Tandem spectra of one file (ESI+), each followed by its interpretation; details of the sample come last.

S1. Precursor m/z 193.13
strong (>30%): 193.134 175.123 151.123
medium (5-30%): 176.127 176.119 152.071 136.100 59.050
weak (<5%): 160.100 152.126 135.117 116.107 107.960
Unknown. Elutes at 213 s.

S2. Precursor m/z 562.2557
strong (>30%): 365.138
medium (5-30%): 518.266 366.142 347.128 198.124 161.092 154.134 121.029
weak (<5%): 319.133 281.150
Low-mass fragments fit 161.092 C6H13N2O3+, 154.134 C8H16N3+. Elutes at 214 s.

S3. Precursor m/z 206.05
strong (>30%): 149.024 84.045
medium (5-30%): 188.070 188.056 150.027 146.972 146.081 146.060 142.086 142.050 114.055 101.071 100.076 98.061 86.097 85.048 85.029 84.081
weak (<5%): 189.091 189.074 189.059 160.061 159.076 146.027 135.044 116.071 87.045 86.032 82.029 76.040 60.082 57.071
Low-mass fragments fit 146.081 C6H12NO3+, 142.086 C7H12NO2+, 142.050 C6H8NO3+, 114.055 C5H8NO2+, 100.076 C5H10NO+, 98.061 C5H8NO+, 86.097 C5H12N+, 84.081 C5H10N+. Elutes at 214 s.

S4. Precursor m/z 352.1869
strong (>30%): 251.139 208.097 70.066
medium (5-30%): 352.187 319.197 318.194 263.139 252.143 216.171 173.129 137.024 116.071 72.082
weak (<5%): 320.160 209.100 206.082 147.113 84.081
Low-mass fragments fit 173.129 C8H17N2O2+, 116.071 C5H10NO2+. Elutes at 215 s.

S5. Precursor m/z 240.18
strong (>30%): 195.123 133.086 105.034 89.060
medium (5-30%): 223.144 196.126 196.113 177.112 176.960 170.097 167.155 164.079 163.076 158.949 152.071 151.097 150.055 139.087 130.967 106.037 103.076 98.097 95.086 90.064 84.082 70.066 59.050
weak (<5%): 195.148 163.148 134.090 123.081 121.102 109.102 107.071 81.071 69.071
Low-mass fragments fit 151.097 C6H15O4+, 98.097 C6H12N+, 95.086 C7H11+. Elutes at 216 s.

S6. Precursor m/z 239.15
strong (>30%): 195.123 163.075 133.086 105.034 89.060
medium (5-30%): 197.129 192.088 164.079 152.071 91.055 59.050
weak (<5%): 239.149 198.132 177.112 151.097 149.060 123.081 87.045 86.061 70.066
Low-mass fragments fit 152.071 C8H10NO2+, 133.086 C6H13O3+, 89.060 C4H9O2+. Possible markers: 133.086 (polyethylene glycol unit), 89.060 (polyethylene glycol unit). Elutes at 216 s.

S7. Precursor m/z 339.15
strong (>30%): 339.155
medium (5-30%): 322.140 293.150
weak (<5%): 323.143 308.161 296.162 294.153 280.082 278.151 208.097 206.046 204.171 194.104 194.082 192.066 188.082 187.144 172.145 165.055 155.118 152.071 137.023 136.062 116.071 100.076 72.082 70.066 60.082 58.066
Low-mass fragments fit 172.145 C8H18N3O+, 155.118 C8H15N2O+, 152.071 C8H10NO2+, 116.071 C5H10NO2+, 100.076 C5H10NO+. Elutes at 217 s.

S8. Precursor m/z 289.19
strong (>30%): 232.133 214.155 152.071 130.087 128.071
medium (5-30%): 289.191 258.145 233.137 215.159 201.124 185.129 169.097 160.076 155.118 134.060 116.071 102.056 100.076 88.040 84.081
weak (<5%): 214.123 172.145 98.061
Low-mass fragments fit 169.097 C8H13N2O2+, 155.118 C8H15N2O+, 152.071 C8H10NO2+, 130.087 C6H12NO2+, 128.071 C6H10NO2+, 116.071 C5H10NO2+, 102.056 C4H8NO2+, 100.076 C5H10NO+. Elutes at 217 s.

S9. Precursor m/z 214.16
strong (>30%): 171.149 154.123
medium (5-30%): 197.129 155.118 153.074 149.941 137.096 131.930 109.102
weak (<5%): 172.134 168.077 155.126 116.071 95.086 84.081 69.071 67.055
Low-mass fragments fit 109.102 C8H13+. Elutes at 217 s.

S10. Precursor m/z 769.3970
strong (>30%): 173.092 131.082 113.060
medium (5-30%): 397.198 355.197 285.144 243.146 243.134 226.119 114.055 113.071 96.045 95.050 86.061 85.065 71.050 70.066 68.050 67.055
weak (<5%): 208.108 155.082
Low-mass fragments fit 173.092 C7H13N2O3+, 131.082 C5H11N2O2+, 114.055 C5H8NO2+, 113.071 C5H9N2O+, 113.060 C6H9O2+, 96.045 C5H6NO+, 95.050 C6H7O+, 86.061 C4H8NO+. Elutes at 218 s.

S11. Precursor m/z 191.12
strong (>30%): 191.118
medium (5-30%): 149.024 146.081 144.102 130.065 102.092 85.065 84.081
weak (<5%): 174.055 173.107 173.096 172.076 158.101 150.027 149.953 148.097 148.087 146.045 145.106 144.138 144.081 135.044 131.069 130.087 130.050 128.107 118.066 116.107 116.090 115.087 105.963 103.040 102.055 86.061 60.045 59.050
Low-mass fragments fit 144.138 C8H18NO+, 144.081 C10H10N+, 130.065 C9H8N+, 128.107 C7H14NO+, 118.066 C8H8N+, 116.107 C6H14NO+, 115.087 C5H11N2O+, 102.092 C5H12NO+, 86.061 C4H8NO+. Possible markers: 130.065 (indole methylene). Elutes at 218 s.

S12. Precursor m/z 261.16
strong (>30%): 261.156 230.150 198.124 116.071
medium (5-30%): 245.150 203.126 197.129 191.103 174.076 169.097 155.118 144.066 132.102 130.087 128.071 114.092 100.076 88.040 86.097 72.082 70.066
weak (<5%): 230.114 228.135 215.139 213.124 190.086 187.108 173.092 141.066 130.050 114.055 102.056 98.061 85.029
Low-mass fragments fit 169.097 C8H13N2O2+, 155.118 C8H15N2O+, 130.087 C6H12NO2+, 128.071 C6H10NO2+, 116.071 C5H10NO2+, 114.092 C6H12NO+, 100.076 C5H10NO+. Elutes at 219 s.

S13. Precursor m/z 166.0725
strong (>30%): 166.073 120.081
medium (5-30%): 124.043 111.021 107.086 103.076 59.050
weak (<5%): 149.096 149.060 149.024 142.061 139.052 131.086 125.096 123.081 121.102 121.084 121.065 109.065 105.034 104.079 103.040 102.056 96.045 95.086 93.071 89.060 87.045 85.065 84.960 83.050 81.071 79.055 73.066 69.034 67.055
Low-mass fragments fit 120.081 C8H10N+, 109.065 C7H9O+, 103.076 C5H11O2+, 103.040 C4H7O3+, 96.045 C5H6NO+, 93.071 C7H9+, 89.060 C4H9O2+. Possible markers: 120.081 (phenylalanine immonium). Elutes at 219 s.

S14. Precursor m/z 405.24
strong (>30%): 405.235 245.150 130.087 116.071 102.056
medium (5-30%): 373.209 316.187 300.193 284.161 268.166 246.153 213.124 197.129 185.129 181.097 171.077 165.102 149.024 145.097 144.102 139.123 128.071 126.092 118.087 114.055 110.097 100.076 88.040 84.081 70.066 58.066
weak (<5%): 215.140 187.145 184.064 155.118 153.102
Low-mass fragments fit 171.077 C7H11N2O3+, 165.102 C9H13N2O+, 145.097 C6H13N2O2+, 144.102 C7H14NO2+, 139.123 C8H15N2+, 130.087 C6H12NO2+, 128.071 C6H10NO2+, 126.092 C7H12NO+, 118.087 C5H12NO2+, 116.071 C5H10NO2+, 114.055 C5H8NO2+, 110.097 C7H12N+, 102.056 C4H8NO2+, 100.076 C5H10NO+, 88.040 C3H6NO2+. Elutes at 219 s.

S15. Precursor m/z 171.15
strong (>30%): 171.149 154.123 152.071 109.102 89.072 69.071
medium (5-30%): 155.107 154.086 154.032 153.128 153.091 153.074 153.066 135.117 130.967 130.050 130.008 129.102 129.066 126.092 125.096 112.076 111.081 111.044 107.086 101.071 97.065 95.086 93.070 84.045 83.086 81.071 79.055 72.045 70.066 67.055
Low-mass fragments fit 154.123 C9H16NO+, 129.102 C6H13N2O+, 126.092 C7H12NO+, 125.096 C8H13O+, 112.076 C6H10NO+, 111.081 C7H11O+, 109.102 C8H13+, 101.071 C4H9N2O+, 97.065 C6H9O+, 95.086 C7H11+, 89.072 C3H9N2O+. Elutes at 220 s.

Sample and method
Source: Aspergillus terreus
Acquired on: Q Exactive
Project: FAC-MS A terreus
